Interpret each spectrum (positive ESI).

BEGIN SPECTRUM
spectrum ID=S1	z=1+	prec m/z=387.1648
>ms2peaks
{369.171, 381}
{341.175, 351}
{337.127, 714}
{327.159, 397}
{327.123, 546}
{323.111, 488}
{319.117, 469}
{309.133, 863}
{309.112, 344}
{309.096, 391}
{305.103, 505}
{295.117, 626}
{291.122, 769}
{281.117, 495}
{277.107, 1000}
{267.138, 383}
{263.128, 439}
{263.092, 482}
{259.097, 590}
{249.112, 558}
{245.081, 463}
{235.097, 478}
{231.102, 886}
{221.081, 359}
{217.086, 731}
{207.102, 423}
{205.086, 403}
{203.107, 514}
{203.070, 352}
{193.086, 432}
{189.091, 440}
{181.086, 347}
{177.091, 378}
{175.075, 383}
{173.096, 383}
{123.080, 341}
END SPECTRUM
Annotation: Ion C18H27O9+, likely [M+H]+ of C18H26O9; structure open. RT 14.5 min.
Assigned peaks: 309.133 = C16H21O6+ (loss of C2H6O3); 305.103 = C16H17O6+ (loss of C2H10O3); 295.117 = C15H19O6+ (loss of C3H8O3); 291.122 = C16H19O5+ (loss of C2H8O4); 277.107 = C15H17O5+; 263.128 = C15H19O4+; 259.097 = C15H15O4+; 249.112 = C14H17O4+; 235.097 = C13H15O4+; 221.081 = C12H13O4+; 207.102 = C12H15O3+; 205.086 = C12H13O3+; 203.107 = C13H15O2+; 203.070 = C12H11O3+; 193.086 = C11H13O3+; 189.091 = C12H13O2+; 181.086 = C10H13O3+; 177.091 = C11H13O2+; 175.075 = C11H11O2+; 173.096 = C12H13O+; 123.080 = C8H11O+

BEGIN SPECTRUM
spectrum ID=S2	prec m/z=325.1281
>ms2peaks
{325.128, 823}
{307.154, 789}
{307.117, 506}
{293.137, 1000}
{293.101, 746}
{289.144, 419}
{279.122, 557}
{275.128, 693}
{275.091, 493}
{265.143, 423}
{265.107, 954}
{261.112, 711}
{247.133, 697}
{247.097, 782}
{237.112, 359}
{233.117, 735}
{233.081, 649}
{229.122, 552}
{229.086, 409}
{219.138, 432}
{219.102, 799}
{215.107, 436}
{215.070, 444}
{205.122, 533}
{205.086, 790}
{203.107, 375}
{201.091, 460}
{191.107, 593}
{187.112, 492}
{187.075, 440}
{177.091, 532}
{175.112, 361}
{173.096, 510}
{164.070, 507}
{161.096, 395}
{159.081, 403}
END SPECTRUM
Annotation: Ion C16H21O7+, likely [M+H]+ of C16H20O7; structure open. RT 14.5 min.
Assigned peaks: 325.128 = C16H21O7+ precursor; 307.117 = C16H19O6+ (loss of H2O); 279.122 = C15H19O5+ (loss of CH2O2); 275.091 = C15H15O5+ (loss of CH6O2); 265.107 = C14H17O5+ (loss of C2H4O2); 261.112 = C15H17O4+ (loss of CH2O2 + H2O); 247.133 = C15H19O3+ (loss of CH2O4); 247.097 = C14H15O4+ (loss of C2H6O3); 237.112 = C13H17O4+ (loss of C3H4O3); 233.117 = C14H17O3+ (loss of C2H4O4); 233.081 = C13H13O4+ (loss of C3H8O3); 229.122 = C15H17O2+ (loss of CH4O5); 229.086 = C14H13O3+ (loss of C2H8O4); 219.138 = C14H19O2+; 219.102 = C13H15O3+; 215.107 = C14H15O2+; 215.070 = C13H11O3+; 205.122 = C13H17O2+; 205.086 = C12H13O3+; 203.107 = C13H15O2+; 201.091 = C13H13O2+; 191.107 = C12H15O2+; 187.112 = C13H15O+; 187.075 = C12H11O2+; 177.091 = C11H13O2+; 175.112 = C12H15O+; 173.096 = C12H13O+; 161.096 = C11H13O+; 159.081 = C11H11O+

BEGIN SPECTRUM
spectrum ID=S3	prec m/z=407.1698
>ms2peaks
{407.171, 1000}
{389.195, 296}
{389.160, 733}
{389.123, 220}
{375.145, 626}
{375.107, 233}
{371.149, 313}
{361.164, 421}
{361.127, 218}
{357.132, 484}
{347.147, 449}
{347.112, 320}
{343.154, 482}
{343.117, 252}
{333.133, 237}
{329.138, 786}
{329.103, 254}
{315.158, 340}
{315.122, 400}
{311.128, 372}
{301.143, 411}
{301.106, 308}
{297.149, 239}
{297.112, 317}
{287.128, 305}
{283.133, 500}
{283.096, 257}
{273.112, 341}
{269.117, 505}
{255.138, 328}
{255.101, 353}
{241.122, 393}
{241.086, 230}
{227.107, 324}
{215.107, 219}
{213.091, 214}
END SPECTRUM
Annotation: Tentatively Ailantinol A, COC(=O)C(C)C1CC(=O)OC2CC3C(C)=CC(=O)C(O)C3(C)C3C(=O)OCC213 or a related isomer (C21H26O8, [M+H]+). RT 14.6 min.
Assigned peaks: 407.171 = C21H27O8+ precursor; 389.160 = C21H25O7+ (loss of H2O); 375.145 = C20H23O7+ (loss of CH4O); 371.149 = C21H23O6+ (loss of 2 H2O); 361.164 = C20H25O6+ (loss of CH2O2); 343.154 = C20H23O5+ (loss of CH2O2 + H2O); 343.117 = C19H19O6+ (loss of C2H8O2); 333.133 = C18H21O6+ (loss of C3H6O2); 329.138 = C19H21O5+ (loss of C2H6O3); 311.128 = C19H19O4+ (loss of C2H8O4); 301.143 = C18H21O4+; 301.106 = C17H17O5+; 297.149 = C19H21O3+; 297.112 = C18H17O4+; 287.128 = C17H19O4+; 283.133 = C18H19O3+; 273.112 = C16H17O4+; 269.117 = C17H17O3+; 255.138 = C17H19O2+; 255.101 = C16H15O3+; 241.122 = C16H17O2+; 241.086 = C15H13O3+; 227.107 = C15H15O2+; 215.107 = C14H15O2+; 213.091 = C14H13O2+
Chance of each structure for C21H26O8 [M+H]+: Ailantinol A, COC(=O)C(C)C1CC(=O)OC2CC3C(C)=CC(=O)C(O)C3(C)C3C(=O)OCC213 0.14; other 0.86

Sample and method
Listed for the study as a whole: Synechococcus, environmental samples
Mass spectrometer: Q Exactive HF
Preparation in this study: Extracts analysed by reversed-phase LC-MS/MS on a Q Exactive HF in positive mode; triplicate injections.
Method: positive mode LC-MS/MS, Q Exactive HF
Study: DOM Interlab-LCMS 2021 - Lab24
MassIVE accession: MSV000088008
